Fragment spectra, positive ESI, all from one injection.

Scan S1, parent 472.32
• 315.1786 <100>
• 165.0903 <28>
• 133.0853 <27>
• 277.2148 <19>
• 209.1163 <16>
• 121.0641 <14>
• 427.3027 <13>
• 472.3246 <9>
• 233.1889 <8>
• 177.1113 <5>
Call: Small ions: 133.0853 C6H13O3+, 121.0641 C8H9O+. Often a marker: 133.0853 (polyethylene glycol unit); isomers are possible. Formula: undetermined. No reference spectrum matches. RT = 15.9 min

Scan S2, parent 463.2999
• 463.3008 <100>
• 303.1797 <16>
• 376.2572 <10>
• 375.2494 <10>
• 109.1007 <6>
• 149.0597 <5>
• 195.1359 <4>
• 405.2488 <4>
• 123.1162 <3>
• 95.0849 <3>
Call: Small ions: 123.1162 C9H15+, 109.1007 C8H13+, 95.0849 C7H11+. Formula: undetermined. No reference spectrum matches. RT = 16.0 min

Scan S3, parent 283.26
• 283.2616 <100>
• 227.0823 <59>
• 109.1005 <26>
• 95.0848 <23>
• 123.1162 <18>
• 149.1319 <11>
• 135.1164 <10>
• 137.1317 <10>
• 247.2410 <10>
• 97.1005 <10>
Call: Formula: undetermined. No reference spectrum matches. RT = 16.0 min

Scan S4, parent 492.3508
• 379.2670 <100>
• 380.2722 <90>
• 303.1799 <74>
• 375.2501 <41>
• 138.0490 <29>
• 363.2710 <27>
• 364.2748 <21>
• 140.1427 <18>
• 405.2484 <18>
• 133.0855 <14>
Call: Small ions: 140.1427 C9H18N+, 133.0855 C6H13O3+. Formula: undetermined. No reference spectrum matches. RT = 16.0 min

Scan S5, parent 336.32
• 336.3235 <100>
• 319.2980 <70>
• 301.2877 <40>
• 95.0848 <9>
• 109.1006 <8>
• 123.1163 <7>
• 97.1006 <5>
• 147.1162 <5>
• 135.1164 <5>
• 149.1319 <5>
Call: Small ions: 135.1164 C10H15+, 123.1163 C9H15+, 109.1006 C8H13+, 97.1006 C7H13+, 95.0848 C7H11+. Formula: undetermined. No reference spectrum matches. RT = 16.4 min

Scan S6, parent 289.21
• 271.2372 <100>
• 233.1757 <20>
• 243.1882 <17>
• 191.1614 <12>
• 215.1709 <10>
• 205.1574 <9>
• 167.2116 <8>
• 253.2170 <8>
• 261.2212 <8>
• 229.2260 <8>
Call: Formula: undetermined. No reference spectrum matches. RT = 16.7 min

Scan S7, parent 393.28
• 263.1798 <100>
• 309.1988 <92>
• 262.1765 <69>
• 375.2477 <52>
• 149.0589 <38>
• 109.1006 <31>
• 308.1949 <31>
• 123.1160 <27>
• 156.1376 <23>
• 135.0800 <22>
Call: Small ions: 156.1376 C9H18NO+, 135.0800 C9H11O+, 123.1160 C9H15+, 109.1006 C8H13+. Formula: undetermined. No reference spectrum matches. RT = 16.7 min

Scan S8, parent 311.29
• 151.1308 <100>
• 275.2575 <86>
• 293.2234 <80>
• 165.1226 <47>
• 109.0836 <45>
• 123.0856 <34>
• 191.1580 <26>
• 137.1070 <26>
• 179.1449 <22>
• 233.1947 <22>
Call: Formula: undetermined. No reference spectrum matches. RT = 16.8 min

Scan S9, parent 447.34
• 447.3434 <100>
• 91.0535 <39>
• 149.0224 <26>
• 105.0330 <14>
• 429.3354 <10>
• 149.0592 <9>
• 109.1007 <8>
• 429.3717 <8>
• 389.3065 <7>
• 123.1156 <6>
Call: Small ions: 123.1156 C9H15+, 109.1007 C8H13+, 91.0535 C7H7+. Often a marker: 91.0535 (benzyl or tropylium); isomers are possible. Formula: undetermined. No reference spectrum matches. RT = 16.9 min

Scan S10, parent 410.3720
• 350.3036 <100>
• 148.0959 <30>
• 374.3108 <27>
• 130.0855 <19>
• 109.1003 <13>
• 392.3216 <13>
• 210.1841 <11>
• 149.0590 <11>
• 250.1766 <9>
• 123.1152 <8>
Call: Small ions: 148.0959 C6H14NO3+, 109.1003 C8H13+. Formula: undetermined. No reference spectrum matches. RT = 17.3 min

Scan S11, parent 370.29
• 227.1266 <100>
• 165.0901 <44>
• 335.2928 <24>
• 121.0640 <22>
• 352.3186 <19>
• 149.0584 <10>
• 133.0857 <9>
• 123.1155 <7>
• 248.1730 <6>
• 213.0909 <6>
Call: Small ions: 133.0857 C6H13O3+, 123.1155 C9H15+. Formula: undetermined. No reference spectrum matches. RT = 17.8 min

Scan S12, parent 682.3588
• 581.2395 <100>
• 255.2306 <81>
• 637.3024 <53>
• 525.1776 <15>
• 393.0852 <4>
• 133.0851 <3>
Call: Formula: undetermined. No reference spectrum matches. RT = 17.9 min

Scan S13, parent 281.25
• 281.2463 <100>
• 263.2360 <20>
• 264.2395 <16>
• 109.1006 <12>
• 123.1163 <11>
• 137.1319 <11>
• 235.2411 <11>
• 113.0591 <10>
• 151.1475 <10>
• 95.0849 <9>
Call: Formula: undetermined. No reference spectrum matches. RT = 18.0 min

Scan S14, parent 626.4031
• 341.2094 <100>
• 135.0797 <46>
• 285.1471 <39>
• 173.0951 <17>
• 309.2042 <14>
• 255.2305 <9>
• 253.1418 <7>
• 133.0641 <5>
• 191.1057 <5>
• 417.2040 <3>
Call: Small ions: 135.0797 C9H11O+. Formula: undetermined. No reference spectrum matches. RT = 18.0 min

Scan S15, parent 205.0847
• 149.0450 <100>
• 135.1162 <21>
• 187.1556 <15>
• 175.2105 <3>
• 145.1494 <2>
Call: Reads as siloxane background ion. This scan alone may not settle the call. RT = 18.1 min

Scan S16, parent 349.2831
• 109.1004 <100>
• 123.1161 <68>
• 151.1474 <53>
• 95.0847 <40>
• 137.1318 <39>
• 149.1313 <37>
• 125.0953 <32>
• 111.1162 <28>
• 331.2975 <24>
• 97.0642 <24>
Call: Small ions: 151.1474 C11H19+, 149.1313 C11H17+, 137.1318 C10H17+, 123.1161 C9H15+, 111.1162 C8H15+, 109.1004 C8H13+, 97.0642 C6H9O+, 95.0847 C7H11+. Formula: undetermined. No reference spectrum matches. RT = 18.1 min

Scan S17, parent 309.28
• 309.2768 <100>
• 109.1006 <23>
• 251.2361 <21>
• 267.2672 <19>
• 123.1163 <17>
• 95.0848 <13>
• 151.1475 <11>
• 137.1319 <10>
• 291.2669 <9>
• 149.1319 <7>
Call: Small ions: 151.1475 C11H19+, 149.1319 C11H17+, 137.1319 C10H17+, 123.1163 C9H15+, 109.1006 C8H13+, 95.0848 C7H11+. Formula: undetermined. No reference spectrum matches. RT = 18.8 min

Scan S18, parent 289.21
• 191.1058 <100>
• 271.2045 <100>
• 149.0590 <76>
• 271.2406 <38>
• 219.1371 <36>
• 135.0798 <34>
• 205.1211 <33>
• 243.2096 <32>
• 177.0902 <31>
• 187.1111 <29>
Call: Formula: undetermined. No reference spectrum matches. RT = 18.9 min

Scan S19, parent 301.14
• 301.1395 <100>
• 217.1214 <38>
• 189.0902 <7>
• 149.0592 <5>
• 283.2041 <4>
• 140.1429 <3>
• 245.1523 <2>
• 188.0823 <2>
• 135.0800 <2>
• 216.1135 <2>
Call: Small ions: 140.1429 C9H18N+, 135.0800 C9H11O+. Formula: undetermined. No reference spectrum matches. RT = 18.9 min

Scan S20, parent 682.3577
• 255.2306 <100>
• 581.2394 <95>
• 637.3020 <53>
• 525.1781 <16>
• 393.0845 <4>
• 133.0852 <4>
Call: Formula: undetermined. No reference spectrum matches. RT = 19.0 min

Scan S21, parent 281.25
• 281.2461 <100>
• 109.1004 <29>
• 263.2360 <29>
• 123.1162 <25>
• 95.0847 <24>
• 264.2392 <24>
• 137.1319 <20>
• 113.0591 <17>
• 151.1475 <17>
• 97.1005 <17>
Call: Formula: undetermined. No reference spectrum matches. RT = 19.0 min

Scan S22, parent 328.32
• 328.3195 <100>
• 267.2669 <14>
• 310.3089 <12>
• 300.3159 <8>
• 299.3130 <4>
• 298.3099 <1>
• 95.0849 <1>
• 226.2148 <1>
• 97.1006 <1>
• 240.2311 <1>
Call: Small ions: 97.1006 C7H13+, 95.0849 C7H11+. Formula: undetermined. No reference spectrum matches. RT = 19.1 min

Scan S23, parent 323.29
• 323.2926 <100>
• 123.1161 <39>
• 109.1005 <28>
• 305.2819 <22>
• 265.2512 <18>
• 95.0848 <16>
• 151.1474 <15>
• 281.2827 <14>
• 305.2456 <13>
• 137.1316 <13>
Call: Small ions: 123.1161 C9H15+, 109.1005 C8H13+, 95.0848 C7H11+. Formula: undetermined. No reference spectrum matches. RT = 19.2 min

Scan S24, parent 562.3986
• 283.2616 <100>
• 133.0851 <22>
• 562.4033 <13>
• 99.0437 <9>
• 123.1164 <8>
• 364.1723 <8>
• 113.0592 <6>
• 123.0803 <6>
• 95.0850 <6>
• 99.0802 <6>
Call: Small ions: 123.1164 C9H15+, 123.0803 C8H11O+, 113.0592 C6H9O2+, 99.0802 C6H11O+, 99.0437 C5H7O2+, 95.0850 C7H11+. Formula: undetermined. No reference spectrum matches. RT = 19.6 min

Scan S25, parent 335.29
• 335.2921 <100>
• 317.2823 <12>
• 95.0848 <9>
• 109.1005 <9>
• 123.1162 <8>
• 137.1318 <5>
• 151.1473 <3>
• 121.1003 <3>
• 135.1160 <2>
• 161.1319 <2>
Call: Small ions: 135.1160 C10H15+, 123.1162 C9H15+, 121.1003 C9H13+, 109.1005 C8H13+, 95.0848 C7H11+. Formula: undetermined. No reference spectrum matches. RT = 20.0 min

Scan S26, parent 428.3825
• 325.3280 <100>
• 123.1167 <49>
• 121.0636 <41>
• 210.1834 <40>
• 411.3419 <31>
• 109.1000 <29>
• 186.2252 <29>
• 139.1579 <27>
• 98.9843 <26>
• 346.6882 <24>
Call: Small ions: 123.1167 C9H15+, 109.1000 C8H13+. Formula: undetermined. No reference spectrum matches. RT = 20.0 min

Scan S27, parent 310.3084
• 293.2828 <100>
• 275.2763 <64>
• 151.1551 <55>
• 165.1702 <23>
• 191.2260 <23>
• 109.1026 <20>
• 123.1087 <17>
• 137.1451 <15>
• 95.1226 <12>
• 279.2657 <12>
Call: Formula: undetermined. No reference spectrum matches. RT = 20.2 min

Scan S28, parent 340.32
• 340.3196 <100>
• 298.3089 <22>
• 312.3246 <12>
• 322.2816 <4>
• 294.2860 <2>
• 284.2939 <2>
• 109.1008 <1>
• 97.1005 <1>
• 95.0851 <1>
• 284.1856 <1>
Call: Formula: undetermined. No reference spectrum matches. RT = 20.5 min

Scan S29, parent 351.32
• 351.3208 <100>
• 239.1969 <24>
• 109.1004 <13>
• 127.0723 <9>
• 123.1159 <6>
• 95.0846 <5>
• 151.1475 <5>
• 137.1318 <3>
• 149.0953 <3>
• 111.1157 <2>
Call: Small ions: 151.1475 C11H19+, 149.0953 C10H13O+, 137.1318 C10H17+, 123.1159 C9H15+, 111.1157 C8H15+, 109.1004 C8H13+, 95.0846 C7H11+. Formula: undetermined. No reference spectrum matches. RT = 20.7 min

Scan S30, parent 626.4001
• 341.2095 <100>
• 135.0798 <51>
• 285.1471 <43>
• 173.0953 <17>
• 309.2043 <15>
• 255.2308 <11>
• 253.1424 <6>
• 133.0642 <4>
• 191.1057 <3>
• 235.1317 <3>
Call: Small ions: 135.0798 C9H11O+. Formula: undetermined. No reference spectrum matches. RT = 20.7 min

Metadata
Species: Homo sapiens
MS platform: LTQ Orbitrap Velos
Study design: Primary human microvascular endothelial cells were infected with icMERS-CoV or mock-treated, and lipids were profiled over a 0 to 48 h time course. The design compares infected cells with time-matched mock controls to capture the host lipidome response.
Extract: MPLEx chloroform phase (lipids)
Method: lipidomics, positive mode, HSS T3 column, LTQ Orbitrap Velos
Treatment: mock infection
Time: 12 h
Material: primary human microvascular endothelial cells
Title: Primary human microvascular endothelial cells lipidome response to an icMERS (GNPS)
